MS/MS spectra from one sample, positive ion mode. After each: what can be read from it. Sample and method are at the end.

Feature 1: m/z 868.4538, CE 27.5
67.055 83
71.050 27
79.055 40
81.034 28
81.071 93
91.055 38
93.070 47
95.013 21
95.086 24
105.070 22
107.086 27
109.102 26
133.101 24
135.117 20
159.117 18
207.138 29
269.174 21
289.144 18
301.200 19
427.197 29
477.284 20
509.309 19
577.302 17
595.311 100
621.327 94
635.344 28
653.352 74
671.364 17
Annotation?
Fragments with one fitting formula: 159.117 C12H15+, 135.117 C10H15+, 133.101 C10H13+, 109.102 C8H13+, 107.086 C8H11+, 105.070 C8H9+, 95.086 C7H11+, 95.013 C5H3O2+, 93.070 C7H9+, 91.055 C7H7+, 81.071 C6H9+, 81.034 C5H5O+, 79.055 C6H7+, 71.050 C4H7O+.

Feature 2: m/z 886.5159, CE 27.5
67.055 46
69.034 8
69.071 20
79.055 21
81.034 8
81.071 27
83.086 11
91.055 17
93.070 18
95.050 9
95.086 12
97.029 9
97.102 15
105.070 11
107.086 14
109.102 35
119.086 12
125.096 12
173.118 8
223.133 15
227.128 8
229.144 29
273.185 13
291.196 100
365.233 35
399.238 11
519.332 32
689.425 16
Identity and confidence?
Ion C45H76NO16+, likely [M+NH4]+ of C45H72O16; structure open. (p = 0.81).
Peak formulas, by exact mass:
  689.425 C39H61O10+
  519.332 C30H47O7+
  399.238 C21H35O7+
  365.233 C21H33O5+
  291.196 C18H27O3+
  273.185 C18H25O2+
  229.144 C12H21O4+
  227.128 C12H19O4+
  223.133 C13H19O3+
  173.118 C9H17O3+
  125.096 C8H13O+
  119.086 C9H11+
  109.102 C8H13+
  107.086 C8H11+
  105.070 C8H9+
  97.102 C7H13+
  97.029 C5H5O2+
  95.086 C7H11+
  95.050 C6H7O+
  93.070 C7H9+
  91.055 C7H7+
  83.086 C6H11+
  81.071 C6H9+
  81.034 C5H5O+
  79.055 C6H7+
  69.071 C5H9+
  69.034 C4H5O+
  67.055 C5H7+

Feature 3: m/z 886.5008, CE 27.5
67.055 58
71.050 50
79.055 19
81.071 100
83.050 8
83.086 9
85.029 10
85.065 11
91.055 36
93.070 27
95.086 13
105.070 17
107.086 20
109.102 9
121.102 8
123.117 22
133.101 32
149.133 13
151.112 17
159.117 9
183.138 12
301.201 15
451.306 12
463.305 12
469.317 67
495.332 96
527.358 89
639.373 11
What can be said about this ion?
Fragments with one fitting formula: 159.117 C12H15+, 151.112 C10H15O+, 149.133 C11H17+, 133.101 C10H13+, 123.117 C9H15+, 121.102 C9H13+, 109.102 C8H13+, 107.086 C8H11+, 105.070 C8H9+, 95.086 C7H11+, 93.070 C7H9+, 91.055 C7H7+, 85.065 C5H9O+, 85.029 C4H5O2+, 83.086 C6H11+, 83.050 C5H7O+, 81.071 C6H9+, 79.055 C6H7+, 71.050 C4H7O+.

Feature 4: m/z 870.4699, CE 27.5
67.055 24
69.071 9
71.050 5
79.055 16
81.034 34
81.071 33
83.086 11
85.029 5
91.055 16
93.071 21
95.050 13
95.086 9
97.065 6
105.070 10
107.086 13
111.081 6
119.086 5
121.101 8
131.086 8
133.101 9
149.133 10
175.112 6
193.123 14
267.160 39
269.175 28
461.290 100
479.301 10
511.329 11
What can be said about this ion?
Ion C40H72NO19+, likely [M+NH4]+ of C40H68O19; structure open. (p = 0.75).
Peak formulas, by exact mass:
  511.329 C28H47O8+
  479.301 C27H43O7+
  461.290 C27H41O6+
  269.175 C15H25O4+
  267.160 C15H23O4+
  193.123 C12H17O2+
  175.112 C12H15O+
  149.133 C11H17+
  133.101 C10H13+
  131.086 C10H11+
  121.101 C9H13+
  119.086 C9H11+
  111.081 C7H11O+
  107.086 C8H11+
  105.070 C8H9+
  97.065 C6H9O+
  95.086 C7H11+
  95.050 C6H7O+
  93.071 C7H9+
  91.055 C7H7+
  85.029 C4H5O2+
  83.086 C6H11+
  81.071 C6H9+
  81.034 C5H5O+
  79.055 C6H7+
  71.050 C4H7O+
  69.071 C5H9+
  67.055 C5H7+

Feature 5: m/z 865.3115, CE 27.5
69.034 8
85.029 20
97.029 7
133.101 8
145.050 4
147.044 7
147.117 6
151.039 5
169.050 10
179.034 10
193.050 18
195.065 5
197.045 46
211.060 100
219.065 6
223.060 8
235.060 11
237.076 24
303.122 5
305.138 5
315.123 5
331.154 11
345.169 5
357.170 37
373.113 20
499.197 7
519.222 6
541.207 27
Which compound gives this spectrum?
Losses from the precursor: C12H20O10 to 541.207. Fragments with one fitting formula: 147.117 C11H15+, 133.101 C10H13+, 97.029 C5H5O2+, 85.029 C4H5O2+, 69.034 C4H5O+.

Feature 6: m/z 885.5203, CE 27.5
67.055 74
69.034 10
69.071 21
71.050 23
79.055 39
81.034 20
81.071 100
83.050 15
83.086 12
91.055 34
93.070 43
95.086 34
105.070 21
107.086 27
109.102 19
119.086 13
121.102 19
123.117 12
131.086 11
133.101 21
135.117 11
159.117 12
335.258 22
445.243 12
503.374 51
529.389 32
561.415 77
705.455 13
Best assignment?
Ion formula probably C46H77O16+. (p = 0.76).
Peak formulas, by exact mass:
  561.415 C34H57O6+
  529.389 C33H53O5+
  503.374 C31H51O5+
  445.243 C22H37O9+
  335.258 C21H35O3+
  159.117 C12H15+
  135.117 C10H15+
  133.101 C10H13+
  131.086 C10H11+
  123.117 C9H15+
  121.102 C9H13+
  119.086 C9H11+
  109.102 C8H13+
  107.086 C8H11+
  105.070 C8H9+
  95.086 C7H11+
  93.070 C7H9+
  91.055 C7H7+
  83.086 C6H11+
  83.050 C5H7O+
  81.071 C6H9+
  81.034 C5H5O+
  79.055 C6H7+
  71.050 C4H7O+
  69.071 C5H9+
  69.034 C4H5O+
  67.055 C5H7+

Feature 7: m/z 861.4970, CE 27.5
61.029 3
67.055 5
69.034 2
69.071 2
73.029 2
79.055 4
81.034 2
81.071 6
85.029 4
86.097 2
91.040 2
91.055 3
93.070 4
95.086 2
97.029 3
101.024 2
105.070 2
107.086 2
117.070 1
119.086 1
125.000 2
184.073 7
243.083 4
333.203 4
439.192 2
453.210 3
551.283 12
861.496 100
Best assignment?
Fragments with one fitting formula: 119.086 C9H11+, 117.070 C9H9+, 107.086 C8H11+, 105.070 C8H9+, 101.024 C4H5O3+, 97.029 C5H5O2+, 95.086 C7H11+, 93.070 C7H9+, 91.055 C7H7+, 91.040 C3H7O3+, 86.097 C5H12N+, 85.029 C4H5O2+, 81.071 C6H9+, 81.034 C5H5O+, 79.055 C6H7+, 73.029 C3H5O2+, 69.071 C5H9+, 69.034 C4H5O+.

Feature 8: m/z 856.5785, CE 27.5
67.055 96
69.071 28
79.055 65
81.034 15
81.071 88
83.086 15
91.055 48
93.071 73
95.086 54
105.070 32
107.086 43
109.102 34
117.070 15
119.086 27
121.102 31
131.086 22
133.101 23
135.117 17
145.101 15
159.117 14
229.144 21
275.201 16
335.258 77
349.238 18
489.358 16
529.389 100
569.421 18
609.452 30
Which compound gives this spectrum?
Fragments with one fitting formula: 159.117 C12H15+, 145.101 C11H13+, 135.117 C10H15+, 133.101 C10H13+, 131.086 C10H11+, 121.102 C9H13+, 119.086 C9H11+, 117.070 C9H9+, 109.102 C8H13+, 107.086 C8H11+, 105.070 C8H9+, 95.086 C7H11+, 93.071 C7H9+, 91.055 C7H7+, 83.086 C6H11+, 81.071 C6H9+, 81.034 C5H5O+, 79.055 C6H7+.

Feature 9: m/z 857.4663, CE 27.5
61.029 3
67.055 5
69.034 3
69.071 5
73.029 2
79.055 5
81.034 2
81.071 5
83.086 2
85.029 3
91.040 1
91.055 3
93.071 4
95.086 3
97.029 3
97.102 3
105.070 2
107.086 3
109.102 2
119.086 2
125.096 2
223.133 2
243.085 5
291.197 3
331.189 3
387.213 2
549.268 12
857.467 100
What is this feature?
Fragments with one fitting formula: 125.096 C8H13O+, 119.086 C9H11+, 109.102 C8H13+, 107.086 C8H11+, 105.070 C8H9+, 97.102 C7H13+, 97.029 C5H5O2+, 95.086 C7H11+, 93.071 C7H9+, 91.055 C7H7+, 85.029 C4H5O2+, 83.086 C6H11+, 79.055 C6H7+.

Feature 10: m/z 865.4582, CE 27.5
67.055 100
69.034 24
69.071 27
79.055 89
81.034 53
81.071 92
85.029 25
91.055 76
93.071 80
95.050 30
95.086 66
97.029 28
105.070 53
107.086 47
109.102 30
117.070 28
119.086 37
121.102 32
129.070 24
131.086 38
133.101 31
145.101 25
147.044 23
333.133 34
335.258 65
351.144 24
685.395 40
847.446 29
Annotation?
Ion formula probably C45H69O16+. (p = 0.78).
Peak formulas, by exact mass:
  847.446 C45H67O15+
  685.395 C39H57O10+
  351.144 C18H23O7+
  335.258 C21H35O3+
  333.133 C18H21O6+
  147.044 C9H7O2+
  145.101 C11H13+
  133.101 C10H13+
  131.086 C10H11+
  129.070 C10H9+
  121.102 C9H13+
  119.086 C9H11+
  117.070 C9H9+
  109.102 C8H13+
  107.086 C8H11+
  105.070 C8H9+
  97.029 C5H5O2+
  95.086 C7H11+
  95.050 C6H7O+
  93.071 C7H9+
  91.055 C7H7+
  85.029 C4H5O2+
  81.071 C6H9+
  81.034 C5H5O+
  79.055 C6H7+
  69.071 C5H9+
  69.034 C4H5O+
  67.055 C5H7+

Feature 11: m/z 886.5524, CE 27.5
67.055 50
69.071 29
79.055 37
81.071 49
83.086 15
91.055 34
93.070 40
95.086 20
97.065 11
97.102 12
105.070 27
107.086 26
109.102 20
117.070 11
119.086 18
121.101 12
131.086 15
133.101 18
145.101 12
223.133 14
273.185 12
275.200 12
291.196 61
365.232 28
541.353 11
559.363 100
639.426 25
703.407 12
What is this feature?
Fragments with one fitting formula: 145.101 C11H13+, 133.101 C10H13+, 131.086 C10H11+, 121.101 C9H13+, 119.086 C9H11+, 117.070 C9H9+, 109.102 C8H13+, 107.086 C8H11+, 105.070 C8H9+, 97.102 C7H13+, 97.065 C6H9O+, 95.086 C7H11+, 93.070 C7H9+, 91.055 C7H7+, 83.086 C6H11+, 81.071 C6H9+, 79.055 C6H7+.

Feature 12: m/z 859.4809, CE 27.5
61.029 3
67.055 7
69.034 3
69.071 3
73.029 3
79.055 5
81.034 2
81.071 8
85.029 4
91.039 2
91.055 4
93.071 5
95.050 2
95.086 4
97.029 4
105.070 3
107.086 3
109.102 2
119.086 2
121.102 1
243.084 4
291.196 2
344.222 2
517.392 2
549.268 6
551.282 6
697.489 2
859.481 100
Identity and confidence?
Ion formula probably C45H72NaO14+. (p = 0.65).
Peak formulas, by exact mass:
  859.481 precursor
  551.282 C27H44NaO10+
  549.268 C27H42NaO10+
  291.196 C18H27O3+
  243.084 C9H16NaO6+
  121.102 C9H13+
  119.086 C9H11+
  109.102 C8H13+
  107.086 C8H11+
  105.070 C8H9+
  97.029 C5H5O2+
  95.086 C7H11+
  95.050 C6H7O+
  93.071 C7H9+
  91.055 C7H7+
  91.039 C3H7O3+
  85.029 C4H5O2+
  81.071 C6H9+
  81.034 C5H5O+
  79.055 C6H7+
  73.029 C3H5O2+
  69.071 C5H9+
  69.034 C4H5O+
  67.055 C5H7+
  61.029 C2H5O2+

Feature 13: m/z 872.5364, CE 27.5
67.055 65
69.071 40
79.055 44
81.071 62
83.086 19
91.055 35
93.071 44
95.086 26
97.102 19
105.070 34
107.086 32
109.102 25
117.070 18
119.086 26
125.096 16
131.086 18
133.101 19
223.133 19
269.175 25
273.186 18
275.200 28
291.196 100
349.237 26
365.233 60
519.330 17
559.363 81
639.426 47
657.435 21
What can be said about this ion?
Fragments with one fitting formula: 133.101 C10H13+, 131.086 C10H11+, 125.096 C8H13O+, 119.086 C9H11+, 117.070 C9H9+, 109.102 C8H13+, 107.086 C8H11+, 105.070 C8H9+, 97.102 C7H13+, 95.086 C7H11+, 93.071 C7H9+, 91.055 C7H7+, 83.086 C6H11+, 81.071 C6H9+, 79.055 C6H7+.

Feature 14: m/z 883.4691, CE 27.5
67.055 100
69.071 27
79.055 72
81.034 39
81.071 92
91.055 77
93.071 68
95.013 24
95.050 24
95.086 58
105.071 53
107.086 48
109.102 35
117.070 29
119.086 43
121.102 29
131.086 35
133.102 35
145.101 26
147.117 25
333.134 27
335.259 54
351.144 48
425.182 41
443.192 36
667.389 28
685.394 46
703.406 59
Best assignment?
Ion formula probably C45H71O17+. (p = 0.82).
Peak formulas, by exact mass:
  703.406 C39H59O11+
  685.394 C39H57O10+
  667.389 C32H59O14+
  443.192 C21H31O10+
  425.182 C21H29O9+
  351.144 C18H23O7+
  335.259 C21H35O3+
  333.134 C18H21O6+
  147.117 C11H15+
  145.101 C11H13+
  133.102 C10H13+
  131.086 C10H11+
  121.102 C9H13+
  119.086 C9H11+
  117.070 C9H9+
  109.102 C8H13+
  107.086 C8H11+
  105.071 C8H9+
  95.086 C7H11+
  95.050 C6H7O+
  95.013 C5H3O2+
  93.071 C7H9+
  91.055 C7H7+
  81.071 C6H9+
  81.034 C5H5O+
  79.055 C6H7+
  69.071 C5H9+
  67.055 C5H7+

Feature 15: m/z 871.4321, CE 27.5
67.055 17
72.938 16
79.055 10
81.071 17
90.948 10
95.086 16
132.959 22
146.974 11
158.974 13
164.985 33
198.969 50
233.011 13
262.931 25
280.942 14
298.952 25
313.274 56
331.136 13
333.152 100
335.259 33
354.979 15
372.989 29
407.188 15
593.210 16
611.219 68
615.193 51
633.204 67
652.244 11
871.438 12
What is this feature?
Fragments with one fitting formula: 95.086 C7H11+, 81.071 C6H9+, 79.055 C6H7+.

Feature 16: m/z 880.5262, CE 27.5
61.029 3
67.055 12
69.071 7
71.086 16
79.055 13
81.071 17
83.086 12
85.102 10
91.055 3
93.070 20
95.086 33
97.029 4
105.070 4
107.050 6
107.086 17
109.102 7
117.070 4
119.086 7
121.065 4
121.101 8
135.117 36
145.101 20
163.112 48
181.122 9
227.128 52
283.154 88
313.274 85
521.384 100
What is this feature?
Ion C43H78NO17+, likely [M+NH4]+ of C43H74O17; structure open. (p = 0.76).
Peak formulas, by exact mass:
  521.384 C31H53O6+
  313.274 C19H37O3+
  283.154 C15H23O5+
  227.128 C12H19O4+
  181.122 C11H17O2+
  163.112 C11H15O+
  145.101 C11H13+
  135.117 C10H15+
  121.101 C9H13+
  121.065 C8H9O+
  119.086 C9H11+
  117.070 C9H9+
  109.102 C8H13+
  107.086 C8H11+
  107.050 C7H7O+
  105.070 C8H9+
  97.029 C5H5O2+
  95.086 C7H11+
  93.070 C7H9+
  85.102 C6H13+
  83.086 C6H11+
  81.071 C6H9+
  79.055 C6H7+
  71.086 C5H11+
  69.071 C5H9+
  67.055 C5H7+

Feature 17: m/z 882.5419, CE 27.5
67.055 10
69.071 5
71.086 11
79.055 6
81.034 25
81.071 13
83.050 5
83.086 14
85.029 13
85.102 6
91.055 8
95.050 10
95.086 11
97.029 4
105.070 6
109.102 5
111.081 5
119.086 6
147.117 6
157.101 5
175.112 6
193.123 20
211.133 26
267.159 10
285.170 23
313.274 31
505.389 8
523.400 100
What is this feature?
Ion C43H80NO17+, likely [M+NH4]+ of C43H76O17; structure open. (p = 0.81).
Peak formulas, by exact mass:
  523.400 C31H55O6+
  505.389 C31H53O5+
  313.274 C19H37O3+
  285.170 C15H25O5+
  267.159 C15H23O4+
  211.133 C12H19O3+
  193.123 C12H17O2+
  175.112 C12H15O+
  157.101 C12H13+
  147.117 C11H15+
  119.086 C9H11+
  111.081 C7H11O+
  109.102 C8H13+
  105.070 C8H9+
  97.029 C5H5O2+
  95.086 C7H11+
  95.050 C6H7O+
  91.055 C7H7+
  85.102 C6H13+
  85.029 C4H5O2+
  83.086 C6H11+
  83.050 C5H7O+
  81.071 C6H9+
  81.034 C5H5O+
  79.055 C6H7+
  71.086 C5H11+
  69.071 C5H9+
  67.055 C5H7+

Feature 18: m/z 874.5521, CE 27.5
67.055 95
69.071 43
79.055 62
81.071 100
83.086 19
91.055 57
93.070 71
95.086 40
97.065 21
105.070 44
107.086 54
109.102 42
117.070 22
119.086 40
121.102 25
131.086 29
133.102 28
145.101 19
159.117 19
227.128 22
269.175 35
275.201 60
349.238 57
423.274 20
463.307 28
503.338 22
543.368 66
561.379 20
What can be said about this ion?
Fragments with one fitting formula: 159.117 C12H15+, 145.101 C11H13+, 133.102 C10H13+, 131.086 C10H11+, 121.102 C9H13+, 119.086 C9H11+, 117.070 C9H9+, 109.102 C8H13+, 107.086 C8H11+, 105.070 C8H9+, 97.065 C6H9O+, 95.086 C7H11+, 93.070 C7H9+, 91.055 C7H7+, 83.086 C6H11+, 81.071 C6H9+, 79.055 C6H7+, 69.071 C5H9+.

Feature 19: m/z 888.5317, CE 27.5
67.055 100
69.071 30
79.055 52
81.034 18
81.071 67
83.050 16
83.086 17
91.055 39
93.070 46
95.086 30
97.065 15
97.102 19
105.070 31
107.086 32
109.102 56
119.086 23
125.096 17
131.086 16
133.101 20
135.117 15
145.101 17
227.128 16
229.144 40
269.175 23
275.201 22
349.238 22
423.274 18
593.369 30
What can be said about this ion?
Fragments with one fitting formula: 145.101 C11H13+, 135.117 C10H15+, 133.101 C10H13+, 131.086 C10H11+, 125.096 C8H13O+, 119.086 C9H11+, 109.102 C8H13+, 107.086 C8H11+, 105.070 C8H9+, 97.102 C7H13+, 97.065 C6H9O+, 95.086 C7H11+, 93.070 C7H9+, 91.055 C7H7+, 83.086 C6H11+, 83.050 C5H7O+, 81.071 C6H9+, 81.034 C5H5O+, 79.055 C6H7+.

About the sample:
Organism listed for the study: Pleuropterus multiflorus
Mass spectrometer: Q Exactive
Data set: Reference metabolome of Pleuropterus multiflorus, several tissues, redundant spectra removed
